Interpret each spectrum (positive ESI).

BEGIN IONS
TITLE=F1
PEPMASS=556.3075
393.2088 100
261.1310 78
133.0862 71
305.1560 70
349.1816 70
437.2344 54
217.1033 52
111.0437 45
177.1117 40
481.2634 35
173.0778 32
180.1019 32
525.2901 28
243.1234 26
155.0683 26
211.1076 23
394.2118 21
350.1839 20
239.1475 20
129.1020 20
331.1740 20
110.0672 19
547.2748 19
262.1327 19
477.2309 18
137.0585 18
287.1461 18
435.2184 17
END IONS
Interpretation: Fragments with one fitting formula: 133.0862 C6H13O3+, 129.1020 C6H13N2O+. Possible markers: 133.0862 (polyethylene glycol unit). No formula scored well. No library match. Retention time: 4.7 min.

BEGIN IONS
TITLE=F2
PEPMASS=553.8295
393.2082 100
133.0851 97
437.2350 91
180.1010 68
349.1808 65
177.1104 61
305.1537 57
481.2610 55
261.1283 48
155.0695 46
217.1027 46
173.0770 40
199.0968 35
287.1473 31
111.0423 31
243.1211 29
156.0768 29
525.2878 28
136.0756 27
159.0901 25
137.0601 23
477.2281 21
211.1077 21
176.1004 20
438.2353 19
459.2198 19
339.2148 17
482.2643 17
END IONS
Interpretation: Fragments with one fitting formula: 137.0601 C8H9O2+, 136.0756 C8H10NO+. Possible markers: 136.0756 (tyrosine immonium). No formula scored well. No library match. Retention time: 4.7 min.

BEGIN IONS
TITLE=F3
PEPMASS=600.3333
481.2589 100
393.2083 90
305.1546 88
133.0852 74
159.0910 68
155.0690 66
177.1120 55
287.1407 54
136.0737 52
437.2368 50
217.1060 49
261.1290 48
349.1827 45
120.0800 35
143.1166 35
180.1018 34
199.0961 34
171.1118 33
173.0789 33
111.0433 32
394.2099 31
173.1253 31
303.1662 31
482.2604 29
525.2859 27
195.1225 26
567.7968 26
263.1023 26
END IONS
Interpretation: Fragments with one fitting formula: 159.0910 C10H11N2+, 120.0800 C8H10N+. Possible markers: 159.0910 (tryptophan immonium), 120.0800 (phenylalanine immonium). No formula scored well. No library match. Retention time: 4.7 min.

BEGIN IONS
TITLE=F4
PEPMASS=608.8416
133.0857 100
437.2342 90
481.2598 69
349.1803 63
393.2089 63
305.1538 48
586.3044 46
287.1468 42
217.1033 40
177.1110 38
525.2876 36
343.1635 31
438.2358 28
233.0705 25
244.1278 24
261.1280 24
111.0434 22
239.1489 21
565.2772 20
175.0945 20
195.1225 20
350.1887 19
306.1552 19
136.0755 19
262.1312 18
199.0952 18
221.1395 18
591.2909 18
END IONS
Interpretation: Fragments with one fitting formula: 136.0755 C8H10NO+, 133.0857 C6H13O3+. Possible markers: 136.0755 (tyrosine immonium), 133.0857 (polyethylene glycol unit). No formula scored well. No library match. Retention time: 4.7 min.

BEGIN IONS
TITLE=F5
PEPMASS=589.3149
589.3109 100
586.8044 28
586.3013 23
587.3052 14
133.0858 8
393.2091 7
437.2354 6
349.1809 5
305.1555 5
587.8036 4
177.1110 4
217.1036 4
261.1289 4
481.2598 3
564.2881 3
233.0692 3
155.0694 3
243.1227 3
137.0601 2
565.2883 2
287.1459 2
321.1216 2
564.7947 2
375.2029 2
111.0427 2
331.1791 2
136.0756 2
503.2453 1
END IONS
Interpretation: Fragments with one fitting formula: 137.0601 C8H9O2+, 136.0756 C8H10NO+, 133.0858 C6H13O3+. Possible markers: 133.0858 (polyethylene glycol unit). No formula scored well. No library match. Retention time: 4.7 min.

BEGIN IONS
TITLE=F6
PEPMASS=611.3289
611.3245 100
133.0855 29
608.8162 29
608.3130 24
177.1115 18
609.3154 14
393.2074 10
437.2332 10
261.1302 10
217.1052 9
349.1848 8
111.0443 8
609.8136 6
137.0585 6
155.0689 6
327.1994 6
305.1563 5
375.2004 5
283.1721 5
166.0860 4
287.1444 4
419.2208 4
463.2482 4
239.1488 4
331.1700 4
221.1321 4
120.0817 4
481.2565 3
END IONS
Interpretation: Fragments with one fitting formula: 111.0443 C6H7O2+. No formula scored well. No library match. Retention time: 4.7 min.

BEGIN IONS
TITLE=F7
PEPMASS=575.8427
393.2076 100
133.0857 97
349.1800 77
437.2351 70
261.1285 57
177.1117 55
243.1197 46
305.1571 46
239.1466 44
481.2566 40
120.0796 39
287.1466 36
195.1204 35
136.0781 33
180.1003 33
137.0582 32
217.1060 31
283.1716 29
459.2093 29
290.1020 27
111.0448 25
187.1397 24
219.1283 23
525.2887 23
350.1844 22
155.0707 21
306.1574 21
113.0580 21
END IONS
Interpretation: Fragments with one fitting formula: 155.0707 C8H11O3+, 133.0857 C6H13O3+, 120.0796 C8H10N+. Possible markers: 133.0857 (polyethylene glycol unit), 120.0796 (phenylalanine immonium). No formula scored well. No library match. Retention time: 4.7 min.

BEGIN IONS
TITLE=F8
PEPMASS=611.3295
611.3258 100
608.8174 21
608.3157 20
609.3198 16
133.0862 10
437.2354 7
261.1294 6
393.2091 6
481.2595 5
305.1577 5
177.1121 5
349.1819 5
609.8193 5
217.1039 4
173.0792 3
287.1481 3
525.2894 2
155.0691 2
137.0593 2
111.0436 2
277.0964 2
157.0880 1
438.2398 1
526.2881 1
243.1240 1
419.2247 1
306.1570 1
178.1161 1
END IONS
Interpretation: Fragments with one fitting formula: 133.0862 C6H13O3+. Possible markers: 133.0862 (polyethylene glycol unit). No formula scored well. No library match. Retention time: 4.8 min.

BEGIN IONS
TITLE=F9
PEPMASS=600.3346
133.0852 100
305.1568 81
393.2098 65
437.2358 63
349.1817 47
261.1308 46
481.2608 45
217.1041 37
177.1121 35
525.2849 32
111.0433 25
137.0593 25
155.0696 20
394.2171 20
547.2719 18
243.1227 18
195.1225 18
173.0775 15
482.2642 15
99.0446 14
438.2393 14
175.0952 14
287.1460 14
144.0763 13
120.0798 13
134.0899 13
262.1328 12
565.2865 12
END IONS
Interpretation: Fragments with one fitting formula: 120.0798 C8H10N+, 99.0446 C5H7O2+. No formula scored well. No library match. Retention time: 4.8 min.

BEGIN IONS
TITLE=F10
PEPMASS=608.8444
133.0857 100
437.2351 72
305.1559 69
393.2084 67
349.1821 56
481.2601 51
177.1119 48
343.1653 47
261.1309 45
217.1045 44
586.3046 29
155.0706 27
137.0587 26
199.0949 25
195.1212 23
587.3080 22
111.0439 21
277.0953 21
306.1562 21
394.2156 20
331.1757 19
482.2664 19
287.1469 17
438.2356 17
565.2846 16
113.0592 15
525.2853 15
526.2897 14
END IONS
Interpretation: Fragments with one fitting formula: 155.0706 C8H11O3+, 133.0857 C6H13O3+, 111.0439 C6H7O2+. Possible markers: 133.0857 (polyethylene glycol unit). No formula scored well. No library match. Retention time: 4.8 min.

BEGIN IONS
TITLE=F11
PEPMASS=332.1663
332.1654 100 C19H23FNO3+ precursor
192.1180 65 C12H15FN+
135.0597 34 C9H8F+
163.0916 32 C11H12F+
153.0544 28 C8H9O3+
109.0447 21 C7H6F+
123.0608 17 C8H8F+
178.1025 16 C11H13FN+
136.0676 10 C9H9F+•
193.1221 10
161.0751 9 C11H10F+
147.0594 8 C10H8F+
176.0979 6
150.0726 6
148.0668 5
164.0914 5
149.0738 5
125.0585 5 C7H9O2+
133.0457 4
130.0649 4 C9H8N+
103.0539 3 C8H7+
124.0635 3
315.1390 3 C19H20FO3+ loss of NH3
138.0702 3
154.0607 3
179.0678 3
137.0756 3
188.0747 3
END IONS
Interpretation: [M+H]+ of C19H22FNO3; best candidate, uncertain: COc1cc(OCC2CNCCC2c2ccc(F)cc2)ccc1O. Retention time: 4.8 min.
Possible structures for C19H22FNO3 [M+H]+ (probability): COc1cc(OCC2CNCCC2c2ccc(F)cc2)ccc1O (0.60) | COc1ccc(OCC2CNCCC2c2ccc(F)cc2)cc1O (0.13) | none of these (0.27)

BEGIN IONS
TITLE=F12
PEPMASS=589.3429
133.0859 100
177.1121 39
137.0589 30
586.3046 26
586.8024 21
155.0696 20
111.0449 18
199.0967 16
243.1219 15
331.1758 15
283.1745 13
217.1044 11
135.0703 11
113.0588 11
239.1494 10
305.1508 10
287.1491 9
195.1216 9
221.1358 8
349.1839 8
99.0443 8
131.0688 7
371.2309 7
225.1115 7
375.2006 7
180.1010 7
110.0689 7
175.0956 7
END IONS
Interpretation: Fragments with one fitting formula: 133.0859 C6H13O3+, 99.0443 C5H7O2+. Possible markers: 133.0859 (polyethylene glycol unit). No formula scored well. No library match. Retention time: 4.8 min.

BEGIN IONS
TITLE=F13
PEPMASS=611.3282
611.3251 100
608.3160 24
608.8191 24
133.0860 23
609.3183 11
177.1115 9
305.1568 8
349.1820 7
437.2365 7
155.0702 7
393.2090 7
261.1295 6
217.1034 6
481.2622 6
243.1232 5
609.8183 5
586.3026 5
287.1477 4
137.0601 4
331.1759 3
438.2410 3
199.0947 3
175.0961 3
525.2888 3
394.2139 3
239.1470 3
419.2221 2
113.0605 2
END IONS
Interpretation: Fragments with one fitting formula: 155.0702 C8H11O3+, 137.0601 C8H9O2+, 133.0860 C6H13O3+. Possible markers: 133.0860 (polyethylene glycol unit). No formula scored well. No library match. Retention time: 4.8 min.

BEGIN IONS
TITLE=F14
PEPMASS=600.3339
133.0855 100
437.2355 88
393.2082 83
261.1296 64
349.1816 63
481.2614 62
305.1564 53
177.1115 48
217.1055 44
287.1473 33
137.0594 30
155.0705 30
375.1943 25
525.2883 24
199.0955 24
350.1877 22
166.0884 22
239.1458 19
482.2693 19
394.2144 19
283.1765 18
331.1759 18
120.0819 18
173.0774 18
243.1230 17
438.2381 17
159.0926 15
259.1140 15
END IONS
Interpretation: Fragments with one fitting formula: 155.0705 C8H11O3+. No formula scored well. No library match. Retention time: 4.8 min.

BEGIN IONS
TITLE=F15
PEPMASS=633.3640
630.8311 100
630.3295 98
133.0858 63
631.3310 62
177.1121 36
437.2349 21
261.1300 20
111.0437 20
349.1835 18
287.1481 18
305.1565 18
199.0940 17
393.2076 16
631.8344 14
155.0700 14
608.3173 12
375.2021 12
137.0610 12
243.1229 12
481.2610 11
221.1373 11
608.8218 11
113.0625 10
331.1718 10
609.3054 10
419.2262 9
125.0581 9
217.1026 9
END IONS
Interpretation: Fragments with one fitting formula: 155.0700 C8H11O3+, 133.0858 C6H13O3+. Possible markers: 133.0858 (polyethylene glycol unit). No formula scored well. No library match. Retention time: 4.8 min.

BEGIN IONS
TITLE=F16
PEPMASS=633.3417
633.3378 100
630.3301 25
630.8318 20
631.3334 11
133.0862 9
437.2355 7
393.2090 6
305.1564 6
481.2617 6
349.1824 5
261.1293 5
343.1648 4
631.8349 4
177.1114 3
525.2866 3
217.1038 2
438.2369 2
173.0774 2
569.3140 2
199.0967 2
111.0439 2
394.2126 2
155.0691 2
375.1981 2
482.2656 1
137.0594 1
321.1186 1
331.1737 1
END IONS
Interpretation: Fragments with one fitting formula: 133.0862 C6H13O3+, 111.0439 C6H7O2+. Possible markers: 133.0862 (polyethylene glycol unit). No formula scored well. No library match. Retention time: 4.8 min.

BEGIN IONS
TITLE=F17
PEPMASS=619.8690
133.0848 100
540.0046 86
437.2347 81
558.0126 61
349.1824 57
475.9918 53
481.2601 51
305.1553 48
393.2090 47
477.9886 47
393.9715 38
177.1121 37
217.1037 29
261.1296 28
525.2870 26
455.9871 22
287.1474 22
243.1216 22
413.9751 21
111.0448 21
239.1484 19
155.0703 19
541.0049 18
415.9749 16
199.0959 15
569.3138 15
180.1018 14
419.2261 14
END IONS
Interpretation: Reads as inorganic or metal-containing ion. This scan alone may not settle the call. Retention time: 4.8 min.

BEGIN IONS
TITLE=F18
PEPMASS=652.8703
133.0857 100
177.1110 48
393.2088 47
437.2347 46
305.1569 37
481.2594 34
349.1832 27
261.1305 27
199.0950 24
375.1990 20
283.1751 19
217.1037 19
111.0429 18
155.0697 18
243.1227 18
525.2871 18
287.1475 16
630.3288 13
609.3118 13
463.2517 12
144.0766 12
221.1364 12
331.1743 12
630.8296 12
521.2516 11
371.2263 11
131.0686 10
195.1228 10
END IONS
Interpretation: Fragments with one fitting formula: 133.0857 C6H13O3+. Possible markers: 133.0857 (polyethylene glycol unit). No formula scored well. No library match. Retention time: 4.9 min.

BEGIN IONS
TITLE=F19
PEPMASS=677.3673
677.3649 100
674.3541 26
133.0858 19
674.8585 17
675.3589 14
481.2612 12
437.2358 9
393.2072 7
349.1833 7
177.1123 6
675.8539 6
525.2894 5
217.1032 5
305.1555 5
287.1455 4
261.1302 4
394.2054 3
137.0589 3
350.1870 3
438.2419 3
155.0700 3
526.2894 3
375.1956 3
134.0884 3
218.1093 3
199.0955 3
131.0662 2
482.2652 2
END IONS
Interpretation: Fragments with one fitting formula: 155.0700 C8H11O3+, 133.0858 C6H13O3+. Possible markers: 133.0858 (polyethylene glycol unit). No formula scored well. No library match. Retention time: 4.9 min.

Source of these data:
The study covers: Homo sapiens, Rattus norvegicus
Instrument: maXis
Preparation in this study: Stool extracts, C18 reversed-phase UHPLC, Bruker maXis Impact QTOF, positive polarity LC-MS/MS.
Material: stool
Method: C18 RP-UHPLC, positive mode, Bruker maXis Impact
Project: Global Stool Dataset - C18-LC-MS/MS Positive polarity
